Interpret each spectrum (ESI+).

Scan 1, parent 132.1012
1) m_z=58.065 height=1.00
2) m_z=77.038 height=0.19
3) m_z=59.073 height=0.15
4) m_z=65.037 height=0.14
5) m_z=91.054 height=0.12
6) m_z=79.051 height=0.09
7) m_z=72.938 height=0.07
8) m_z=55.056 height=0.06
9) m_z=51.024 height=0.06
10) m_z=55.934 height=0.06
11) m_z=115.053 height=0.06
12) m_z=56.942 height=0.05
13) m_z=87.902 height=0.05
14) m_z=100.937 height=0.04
Ion formula C6H14NO2+; adduct and structure open. A better scan would help confirm this. Estimated probability 0.98. It comes off at 86 s.
Fragment ions: 65.037 C5H5+ loss of CH9NO2; 58.065 C3H8N+ loss of C3H6O2; 51.024 C4H3+ loss of C2H11NO2

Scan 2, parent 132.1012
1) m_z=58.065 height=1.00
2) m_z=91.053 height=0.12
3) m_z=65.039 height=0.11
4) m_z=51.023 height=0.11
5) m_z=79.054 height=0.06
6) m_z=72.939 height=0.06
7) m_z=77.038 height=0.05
Ion formula C6H14NO2+; adduct and structure open. A better scan would help confirm this. Estimated probability 0.98. It comes off at 90 s.
Structure candidates, most likely first: (3-hydroxy-2-oxopropyl)-trimethylazanium, C[N+](C)(C)CC(=O)CO as [M]+ 0.04; Alanine betaine, CC(C(=O)[O-])[N+](C)(C)C as [M]+ 0.04; (2-methoxy-2-oxoethyl)-trimethylazanium, COC(=O)C[N+](C)(C)C as [M]+ 0.03; not listed 0.89
Fragment ions: 79.054 C6H7+ loss of 2 H2O + NH3; 65.039 C5H5+ loss of CH9NO2; 58.065 C3H8N+ loss of C3H6O2; 51.023 C4H3+ loss of C2H11NO2

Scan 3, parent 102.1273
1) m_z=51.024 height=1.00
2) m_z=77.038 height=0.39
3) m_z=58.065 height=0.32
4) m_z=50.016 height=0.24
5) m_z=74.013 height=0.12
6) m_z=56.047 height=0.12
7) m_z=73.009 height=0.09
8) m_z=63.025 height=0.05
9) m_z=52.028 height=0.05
Ion formula C6H16N+; adduct and structure open. A better scan would help confirm this. It comes off at 86 s.

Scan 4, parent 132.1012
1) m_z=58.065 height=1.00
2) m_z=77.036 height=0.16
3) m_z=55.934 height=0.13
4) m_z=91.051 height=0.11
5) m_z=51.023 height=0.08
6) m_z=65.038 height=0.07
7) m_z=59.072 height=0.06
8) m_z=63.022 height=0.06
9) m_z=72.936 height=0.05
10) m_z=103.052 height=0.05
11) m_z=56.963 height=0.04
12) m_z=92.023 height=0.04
Ion C6H14NO2+, likely [M+H]+ of C6H13NO2; structure open. A better scan would help confirm this. Estimated probability 0.87. It comes off at 84 s.
Fragment ions: 65.038 C5H5+ loss of CH9NO2; 63.022 C5H3+ loss of CH11NO2; 58.065 C3H8N+ loss of C3H6O2; 51.023 C4H3+ loss of C2H11NO2

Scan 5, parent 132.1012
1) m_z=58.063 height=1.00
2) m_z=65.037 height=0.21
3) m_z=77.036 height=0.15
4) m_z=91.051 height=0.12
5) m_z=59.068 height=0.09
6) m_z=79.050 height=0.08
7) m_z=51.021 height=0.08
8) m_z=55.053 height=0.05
Ion formula probably C6H14NO2+. A better scan would help confirm this. Much of the strong signal is not assigned to this ion. It comes off at 107 s.

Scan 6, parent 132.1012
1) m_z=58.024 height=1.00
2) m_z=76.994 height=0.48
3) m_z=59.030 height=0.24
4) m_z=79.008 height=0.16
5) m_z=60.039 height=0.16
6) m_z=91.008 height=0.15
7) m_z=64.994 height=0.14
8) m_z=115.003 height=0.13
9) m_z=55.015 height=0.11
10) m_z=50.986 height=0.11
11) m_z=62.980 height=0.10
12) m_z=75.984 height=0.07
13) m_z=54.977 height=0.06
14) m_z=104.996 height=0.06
Ion formula probably C6H14NO2+. Much of the strong signal is not assigned to this ion. It comes off at 108 s.

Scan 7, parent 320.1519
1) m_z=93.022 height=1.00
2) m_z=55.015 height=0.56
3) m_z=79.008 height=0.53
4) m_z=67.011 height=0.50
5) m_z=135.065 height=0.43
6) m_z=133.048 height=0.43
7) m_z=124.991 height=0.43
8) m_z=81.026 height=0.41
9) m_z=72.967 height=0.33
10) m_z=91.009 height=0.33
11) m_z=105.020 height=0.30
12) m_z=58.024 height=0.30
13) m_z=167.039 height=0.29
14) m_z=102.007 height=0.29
Formula: undetermined. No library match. It comes off at 105 s.

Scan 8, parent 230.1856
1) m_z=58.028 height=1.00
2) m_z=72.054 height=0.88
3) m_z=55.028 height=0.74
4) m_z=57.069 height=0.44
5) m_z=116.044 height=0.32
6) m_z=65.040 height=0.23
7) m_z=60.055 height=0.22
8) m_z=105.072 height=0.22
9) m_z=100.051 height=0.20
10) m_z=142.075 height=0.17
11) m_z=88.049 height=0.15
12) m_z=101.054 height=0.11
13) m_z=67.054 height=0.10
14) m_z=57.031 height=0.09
Ion C11H24N3O2+, likely [M+H]+ of C11H23N3O2; structure open. Estimated probability 0.73. It comes off at 109 s.
Structure candidates for C11H23N3O2 [M+H]+, most likely first: octyl 2-(diaminomethylideneamino)acetate, CCCCCCCCOC(=O)CN=C(N)N 0.15; not listed 0.85
Fragment ions: 116.044 C3H6N3O2+; 100.051 C3H6N3O+; 67.054 C5H7+; 58.028 C2H4NO+; 57.069 C4H9+; 55.028 C2H3N2+

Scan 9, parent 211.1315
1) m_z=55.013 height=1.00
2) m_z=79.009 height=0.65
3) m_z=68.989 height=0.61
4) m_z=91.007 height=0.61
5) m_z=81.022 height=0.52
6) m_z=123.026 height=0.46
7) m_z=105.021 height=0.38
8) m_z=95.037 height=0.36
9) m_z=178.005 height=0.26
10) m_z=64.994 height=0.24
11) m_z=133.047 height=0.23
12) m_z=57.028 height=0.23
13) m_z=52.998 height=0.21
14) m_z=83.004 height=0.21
Ion formula C12H19O3+; adduct and structure open. A better scan would help confirm this. Much of the strong signal is not assigned to this ion. It comes off at 100 s.

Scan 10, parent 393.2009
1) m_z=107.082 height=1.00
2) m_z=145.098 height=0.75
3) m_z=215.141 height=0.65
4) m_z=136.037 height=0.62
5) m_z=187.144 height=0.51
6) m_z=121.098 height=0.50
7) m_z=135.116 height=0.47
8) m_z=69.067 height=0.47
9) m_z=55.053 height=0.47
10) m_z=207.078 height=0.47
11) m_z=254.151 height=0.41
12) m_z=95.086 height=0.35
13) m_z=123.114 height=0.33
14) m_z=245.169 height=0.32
Low-mass fragments fit 95.086 C7H11+, 55.053 C4H7+. Candidate ion formulas, none certain: C20H29N2O6+ 0.15. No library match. It comes off at 93 s.

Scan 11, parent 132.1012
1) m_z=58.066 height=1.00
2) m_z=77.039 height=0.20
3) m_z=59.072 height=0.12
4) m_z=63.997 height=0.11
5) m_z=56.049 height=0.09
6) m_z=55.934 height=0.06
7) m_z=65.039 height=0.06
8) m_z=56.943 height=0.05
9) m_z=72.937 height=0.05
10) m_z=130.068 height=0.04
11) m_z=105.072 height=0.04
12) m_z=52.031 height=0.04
Ion formula C6H14NO2+; adduct and structure open. A better scan would help confirm this. Estimated probability 0.98. It comes off at 86 s.
Fragment ions: 65.039 C5H5+ loss of CH9NO2; 58.066 C3H8N+ loss of C3H6O2; 56.049 C3H6N+ loss of C3H8O2

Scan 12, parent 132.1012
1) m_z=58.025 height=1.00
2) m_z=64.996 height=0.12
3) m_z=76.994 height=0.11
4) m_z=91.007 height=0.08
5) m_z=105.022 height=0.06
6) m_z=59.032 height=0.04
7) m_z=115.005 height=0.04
Ion formula probably C6H14NO2+. Much of the strong signal is not assigned to this ion. It comes off at 107 s.

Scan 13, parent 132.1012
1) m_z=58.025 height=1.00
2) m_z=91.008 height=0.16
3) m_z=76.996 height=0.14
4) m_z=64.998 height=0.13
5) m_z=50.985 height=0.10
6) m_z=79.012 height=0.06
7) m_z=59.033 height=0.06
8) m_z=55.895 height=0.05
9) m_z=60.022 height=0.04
Ion formula probably C6H14NO2+. Much of the strong signal is not assigned to this ion. It comes off at 96 s.

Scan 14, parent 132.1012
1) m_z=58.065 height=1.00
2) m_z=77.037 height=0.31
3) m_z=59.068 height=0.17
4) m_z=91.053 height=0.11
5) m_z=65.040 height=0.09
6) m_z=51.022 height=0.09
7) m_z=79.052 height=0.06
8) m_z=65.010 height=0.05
Ion C6H14NO2+, likely [M+H]+ of C6H13NO2; structure open. A better scan would help confirm this. Estimated probability 0.82. It comes off at 109 s.
Fragment ions: 65.040 C5H5+ loss of CH9NO2; 58.065 C3H8N+ loss of C3H6O2; 51.022 C4H3+ loss of C2H11NO2

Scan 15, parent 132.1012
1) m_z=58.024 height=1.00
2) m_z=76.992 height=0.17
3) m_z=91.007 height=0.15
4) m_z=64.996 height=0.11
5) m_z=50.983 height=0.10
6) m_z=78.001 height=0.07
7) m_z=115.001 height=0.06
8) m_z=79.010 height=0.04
Ion formula probably C6H14NO2+. Much of the strong signal is not assigned to this ion. It comes off at 106 s.

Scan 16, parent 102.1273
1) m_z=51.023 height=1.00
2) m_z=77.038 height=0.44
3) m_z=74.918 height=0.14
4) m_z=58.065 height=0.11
Ion C6H16N+, likely [M+H]+ of C6H15N; structure open. It comes off at 91 s.

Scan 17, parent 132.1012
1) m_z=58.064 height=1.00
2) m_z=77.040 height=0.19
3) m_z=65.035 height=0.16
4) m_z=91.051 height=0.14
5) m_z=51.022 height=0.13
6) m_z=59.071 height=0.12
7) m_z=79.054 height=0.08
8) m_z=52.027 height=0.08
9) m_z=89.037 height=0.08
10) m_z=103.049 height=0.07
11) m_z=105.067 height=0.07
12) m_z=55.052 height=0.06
Ion C6H14NO2+, likely [M+H]+ of C6H13NO2; structure open. A better scan would help confirm this. Estimated probability 0.82. It comes off at 108 s.
Fragment ions: 79.054 C6H7+ loss of 2 H2O + NH3; 58.064 C3H8N+ loss of C3H6O2; 51.022 C4H3+ loss of C2H11NO2

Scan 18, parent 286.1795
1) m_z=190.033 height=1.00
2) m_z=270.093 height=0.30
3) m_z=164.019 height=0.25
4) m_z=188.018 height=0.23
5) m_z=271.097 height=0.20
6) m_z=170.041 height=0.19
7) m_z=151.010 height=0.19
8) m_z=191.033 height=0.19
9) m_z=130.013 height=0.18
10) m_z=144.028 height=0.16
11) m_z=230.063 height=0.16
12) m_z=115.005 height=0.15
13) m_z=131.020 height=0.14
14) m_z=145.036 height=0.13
Ion formula probably C18H24NO2+. A better scan would help confirm this. Much of the strong signal is not assigned to this ion. It comes off at 105 s.

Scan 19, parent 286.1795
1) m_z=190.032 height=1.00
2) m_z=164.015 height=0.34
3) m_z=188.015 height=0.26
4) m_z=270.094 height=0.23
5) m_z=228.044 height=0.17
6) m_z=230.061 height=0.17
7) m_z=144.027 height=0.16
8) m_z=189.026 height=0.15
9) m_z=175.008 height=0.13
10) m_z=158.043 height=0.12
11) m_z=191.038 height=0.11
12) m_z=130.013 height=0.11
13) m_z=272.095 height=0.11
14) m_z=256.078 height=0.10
Ion formula probably C18H24NO2+. A better scan would help confirm this. Much of the strong signal is not assigned to this ion. It comes off at 104 s.

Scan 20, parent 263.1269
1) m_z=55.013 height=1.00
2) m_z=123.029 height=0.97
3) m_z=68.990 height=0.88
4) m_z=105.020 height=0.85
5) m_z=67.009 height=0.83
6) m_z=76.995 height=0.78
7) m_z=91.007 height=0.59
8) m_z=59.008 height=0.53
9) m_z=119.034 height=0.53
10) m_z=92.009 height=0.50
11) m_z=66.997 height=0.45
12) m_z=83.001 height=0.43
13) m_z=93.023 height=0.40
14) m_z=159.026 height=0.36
Ion formula C15H19O4+; adduct and structure open. A better scan would help confirm this. Much of the strong signal is not assigned to this ion. It comes off at 95 s.

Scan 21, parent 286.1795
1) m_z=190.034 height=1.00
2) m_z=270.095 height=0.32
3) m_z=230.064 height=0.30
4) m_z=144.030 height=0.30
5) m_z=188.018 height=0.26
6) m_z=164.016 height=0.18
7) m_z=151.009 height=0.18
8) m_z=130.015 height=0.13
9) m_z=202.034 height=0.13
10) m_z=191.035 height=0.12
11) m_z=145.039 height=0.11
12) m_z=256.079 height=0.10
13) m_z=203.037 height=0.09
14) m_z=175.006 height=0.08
Ion formula probably C18H24NO2+. A better scan would help confirm this. Much of the strong signal is not assigned to this ion. It comes off at 103 s.

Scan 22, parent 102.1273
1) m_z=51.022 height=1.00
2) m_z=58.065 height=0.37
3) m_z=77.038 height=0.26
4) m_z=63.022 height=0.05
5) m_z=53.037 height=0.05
Ion C6H16N+, likely [M+H]+ of C6H15N; structure open. It comes off at 98 s.

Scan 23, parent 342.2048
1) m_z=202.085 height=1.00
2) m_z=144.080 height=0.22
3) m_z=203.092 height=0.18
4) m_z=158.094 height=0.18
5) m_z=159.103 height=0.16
Ion formula probably C21H28NO3+. Estimated probability 0.68. It comes off at 84 s.
Fragment ions: 202.085 C12H12NO2+; 144.080 C10H10N+

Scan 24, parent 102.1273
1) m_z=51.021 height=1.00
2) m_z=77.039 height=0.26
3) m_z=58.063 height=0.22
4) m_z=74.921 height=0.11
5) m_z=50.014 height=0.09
Ion formula C6H16N+; adduct and structure open. A better scan would help confirm this. Much of the strong signal is not assigned to this ion. It comes off at 89 s.

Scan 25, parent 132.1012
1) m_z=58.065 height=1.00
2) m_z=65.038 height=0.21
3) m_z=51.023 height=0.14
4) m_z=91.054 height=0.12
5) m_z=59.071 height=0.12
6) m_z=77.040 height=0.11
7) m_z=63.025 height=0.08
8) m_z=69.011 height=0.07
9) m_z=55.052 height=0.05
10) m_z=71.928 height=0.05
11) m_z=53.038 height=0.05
Ion formula C6H14NO2+; adduct and structure open. A better scan would help confirm this. Estimated probability 0.98. It comes off at 97 s.
Fragment ions: 65.038 C5H5+ loss of CH9NO2; 58.065 C3H8N+ loss of C3H6O2; 53.038 C4H5+ loss of C2H9NO2; 51.023 C4H3+ loss of C2H11NO2

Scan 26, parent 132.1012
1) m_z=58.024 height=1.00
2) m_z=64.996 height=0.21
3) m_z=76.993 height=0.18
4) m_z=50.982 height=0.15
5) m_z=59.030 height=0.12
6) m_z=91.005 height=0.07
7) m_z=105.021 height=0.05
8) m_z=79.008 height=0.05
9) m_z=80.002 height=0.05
Ion formula probably C6H14NO2+. Much of the strong signal is not assigned to this ion. It comes off at 95 s.

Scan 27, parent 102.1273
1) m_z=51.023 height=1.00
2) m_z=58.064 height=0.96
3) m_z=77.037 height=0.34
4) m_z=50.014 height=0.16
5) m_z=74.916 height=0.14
Ion C6H16N+, likely [M+H]+ of C6H15N; structure open. It comes off at 85 s.

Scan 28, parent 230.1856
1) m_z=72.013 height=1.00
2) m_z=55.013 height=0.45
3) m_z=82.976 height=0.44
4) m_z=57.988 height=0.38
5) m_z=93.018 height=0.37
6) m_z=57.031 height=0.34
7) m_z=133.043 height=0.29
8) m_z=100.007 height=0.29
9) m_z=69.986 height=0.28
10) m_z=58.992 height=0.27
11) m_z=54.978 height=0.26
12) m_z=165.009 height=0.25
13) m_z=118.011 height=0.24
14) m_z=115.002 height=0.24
Ion formula probably C11H24N3O2+. A better scan would help confirm this. Much of the strong signal is not assigned to this ion. It comes off at 110 s.

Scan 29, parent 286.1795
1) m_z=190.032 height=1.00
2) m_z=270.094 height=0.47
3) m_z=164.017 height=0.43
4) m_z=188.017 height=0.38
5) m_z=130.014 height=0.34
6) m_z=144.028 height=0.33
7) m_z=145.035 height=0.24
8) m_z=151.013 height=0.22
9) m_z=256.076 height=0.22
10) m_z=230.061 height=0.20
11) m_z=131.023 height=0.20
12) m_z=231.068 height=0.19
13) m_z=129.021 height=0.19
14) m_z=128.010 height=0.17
Ion formula probably C18H24NO2+. A better scan would help confirm this. Much of the strong signal is not assigned to this ion. It comes off at 105 s.

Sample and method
Study organism: Marine sponges, algae and tunicates
Study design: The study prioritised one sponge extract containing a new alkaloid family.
Method: UPLC-QTOF MS/MS, Agilent 6545
Material: marine sponge n-BuOH extract
Extract: n-BuOH partition of EtOH extract
Project: Marine Specimens Lab
